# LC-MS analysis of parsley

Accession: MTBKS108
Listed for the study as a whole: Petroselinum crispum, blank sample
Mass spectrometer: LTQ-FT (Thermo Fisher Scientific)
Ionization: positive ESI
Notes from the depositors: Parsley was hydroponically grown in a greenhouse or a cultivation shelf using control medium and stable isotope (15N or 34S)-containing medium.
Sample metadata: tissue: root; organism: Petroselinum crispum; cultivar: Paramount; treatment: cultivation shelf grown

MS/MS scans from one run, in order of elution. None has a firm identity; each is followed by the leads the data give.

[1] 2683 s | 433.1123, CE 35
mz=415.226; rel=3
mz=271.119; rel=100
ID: Best ion formula, uncertain: C21H21O10+. A better scan would help confirm this.

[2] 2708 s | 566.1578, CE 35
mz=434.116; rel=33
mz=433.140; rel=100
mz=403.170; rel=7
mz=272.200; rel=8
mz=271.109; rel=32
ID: Best ion formula, uncertain: C26H29O14+. The selected precursor is its M+1 isotope peak.

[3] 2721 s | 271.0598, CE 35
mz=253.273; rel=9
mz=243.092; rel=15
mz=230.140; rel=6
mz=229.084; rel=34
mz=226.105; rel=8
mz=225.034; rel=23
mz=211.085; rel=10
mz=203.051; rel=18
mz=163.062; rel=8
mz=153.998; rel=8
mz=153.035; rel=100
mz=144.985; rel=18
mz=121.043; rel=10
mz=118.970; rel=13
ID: Best ion formula, uncertain: C15H11O5+. A better scan would help confirm this. Much of the strong signal is not assigned to this ion.

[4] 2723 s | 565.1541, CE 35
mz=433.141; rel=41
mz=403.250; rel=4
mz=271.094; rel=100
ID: Best ion formula, uncertain: C26H29O14+. A better scan would help confirm this.

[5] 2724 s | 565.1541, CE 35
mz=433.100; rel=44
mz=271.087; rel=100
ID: Best ion formula, uncertain: C26H29O14+. A better scan would help confirm this. Much of the strong signal is not assigned to this ion.

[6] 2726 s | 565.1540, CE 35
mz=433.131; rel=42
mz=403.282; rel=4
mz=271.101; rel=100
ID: Best ion formula, uncertain: C26H29O14+. A better scan would help confirm this.

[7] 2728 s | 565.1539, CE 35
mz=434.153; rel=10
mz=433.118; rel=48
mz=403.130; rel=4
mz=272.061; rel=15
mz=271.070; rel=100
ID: Best ion formula, uncertain: C26H29O14+. A better scan would help confirm this. Much of the strong signal is not assigned to this ion.

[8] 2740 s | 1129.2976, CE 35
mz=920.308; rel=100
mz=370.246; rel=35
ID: Tentatively Apiin, O=c1cc(-c2ccc(O)cc2)oc2cc(OC3OC(CO)C(O)C(O)C3OC3OCC(O)(CO)C3O)cc(O)c12 or a related isomer (C26H28O14, [2M+H]+). Another ion of the same compound would help confirm this.
Fragment ions: 920.308: C47H52O19+•

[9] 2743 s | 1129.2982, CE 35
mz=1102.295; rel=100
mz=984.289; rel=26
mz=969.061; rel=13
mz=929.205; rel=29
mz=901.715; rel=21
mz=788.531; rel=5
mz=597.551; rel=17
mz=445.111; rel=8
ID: Best ion formula, uncertain: C52H57O28+. Another ion of the same compound would help confirm this. Much of the strong signal is not assigned to this ion.

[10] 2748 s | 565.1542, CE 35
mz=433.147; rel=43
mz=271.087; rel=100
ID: Best ion formula, uncertain: C26H29O14+. A better scan would help confirm this. Much of the strong signal is not assigned to this ion.

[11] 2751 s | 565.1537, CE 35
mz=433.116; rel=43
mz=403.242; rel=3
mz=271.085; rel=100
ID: Best ion formula, uncertain: C26H29O14+. A better scan would help confirm this. Much of the strong signal is not assigned to this ion.

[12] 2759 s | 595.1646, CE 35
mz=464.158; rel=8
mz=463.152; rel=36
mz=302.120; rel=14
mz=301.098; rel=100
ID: Best ion formula, uncertain: C27H31O15+. A better scan would help confirm this. Much of the strong signal is not assigned to this ion.

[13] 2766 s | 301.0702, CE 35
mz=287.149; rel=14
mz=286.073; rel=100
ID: Composition C16H13O6+; not identified further. A better scan would help confirm this. Much of the strong signal is not assigned to this ion.

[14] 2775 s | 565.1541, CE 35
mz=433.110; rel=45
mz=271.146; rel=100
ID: Best ion formula, uncertain: C26H29O14+. A better scan would help confirm this.

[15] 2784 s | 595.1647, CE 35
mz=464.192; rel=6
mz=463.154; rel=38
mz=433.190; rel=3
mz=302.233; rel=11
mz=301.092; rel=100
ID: Best ion formula, uncertain: C27H31O15+. A better scan would help confirm this.
Fragment ions: 301.092: C13H17O8+

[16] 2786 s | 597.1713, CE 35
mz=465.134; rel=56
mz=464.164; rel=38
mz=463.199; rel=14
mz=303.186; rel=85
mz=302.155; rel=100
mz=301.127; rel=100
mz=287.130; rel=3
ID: Best ion formula, uncertain: C27H31O15+. The selected precursor is its M+2 isotope peak.

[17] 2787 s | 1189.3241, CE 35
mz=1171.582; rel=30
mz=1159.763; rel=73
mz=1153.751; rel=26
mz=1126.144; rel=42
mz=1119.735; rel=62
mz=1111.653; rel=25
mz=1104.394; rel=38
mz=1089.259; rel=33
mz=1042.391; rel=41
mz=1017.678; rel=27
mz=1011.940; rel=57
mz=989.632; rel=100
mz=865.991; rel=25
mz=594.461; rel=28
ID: Best ion formula, uncertain: C54H61O30+. A better scan would help confirm this. Much of the strong signal is not assigned to this ion.

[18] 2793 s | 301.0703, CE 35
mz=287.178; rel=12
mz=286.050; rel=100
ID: Best ion formula, uncertain: C16H13O6+.

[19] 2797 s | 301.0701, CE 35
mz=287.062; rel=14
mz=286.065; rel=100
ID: Best ion formula, uncertain: C16H13O6+. A better scan would help confirm this. Much of the strong signal is not assigned to this ion.

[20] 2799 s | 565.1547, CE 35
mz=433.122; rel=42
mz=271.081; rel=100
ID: Best ion formula, uncertain: C26H29O14+.
Fragment ions: 271.081: C12H15O7+

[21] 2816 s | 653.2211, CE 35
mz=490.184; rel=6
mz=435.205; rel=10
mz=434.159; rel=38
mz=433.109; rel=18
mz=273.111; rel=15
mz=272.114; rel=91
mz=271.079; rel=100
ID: Formula candidates: C33H34N4NaO9+ (100% of fragment height). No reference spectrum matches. The spectrum may be mixed.

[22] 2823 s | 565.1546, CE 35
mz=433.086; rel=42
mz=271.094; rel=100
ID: Composition C26H29O14+; not identified further. A better scan would help confirm this.

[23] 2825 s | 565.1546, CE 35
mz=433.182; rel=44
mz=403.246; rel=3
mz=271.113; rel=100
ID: Best ion formula, uncertain: C26H29O14+. A better scan would help confirm this.
Fragment ions: 271.113: C20H15O+
Ranked candidates: Apiin, O=c1cc(-c2ccc(O)cc2)oc2cc(OC3OC(CO)C(O)C(O)C3OC3OCC(O)(CO)C3O)cc(O)c12 as [M+H]+ (0.24) | Pelargonidin 3-lathyroside, OCC1OC(Oc2cc3c(O)cc(O)cc3[o+]c2-c2ccc(O)cc2)C(OC2OCC(O)C(O)C2O)C(O)C1O as [M]+ (0.04) | other (0.72)

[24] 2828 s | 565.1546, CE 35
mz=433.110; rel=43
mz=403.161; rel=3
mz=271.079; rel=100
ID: Composition C26H29O14+; not identified further. A better scan would help confirm this.

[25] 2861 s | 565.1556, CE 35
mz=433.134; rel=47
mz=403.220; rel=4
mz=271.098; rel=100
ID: Composition C26H29O14+; not identified further. A better scan would help confirm this.

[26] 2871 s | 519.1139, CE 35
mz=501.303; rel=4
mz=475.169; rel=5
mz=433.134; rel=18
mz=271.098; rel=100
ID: Best ion formula, uncertain: C24H23O13+. A better scan would help confirm this. The spectrum may be mixed.

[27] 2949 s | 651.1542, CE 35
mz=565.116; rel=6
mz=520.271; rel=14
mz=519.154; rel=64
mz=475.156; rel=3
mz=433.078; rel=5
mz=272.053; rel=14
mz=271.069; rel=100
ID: Formula candidates: C23H32N4O16P+ (87% of fragment height). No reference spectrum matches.

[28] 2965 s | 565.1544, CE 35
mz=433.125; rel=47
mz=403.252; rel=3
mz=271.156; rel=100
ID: Best ion formula, uncertain: C26H29O14+. A better scan would help confirm this.

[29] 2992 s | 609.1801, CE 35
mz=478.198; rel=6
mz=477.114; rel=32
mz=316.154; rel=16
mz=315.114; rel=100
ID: Best ion formula, uncertain: C28H33O15+. A better scan would help confirm this.
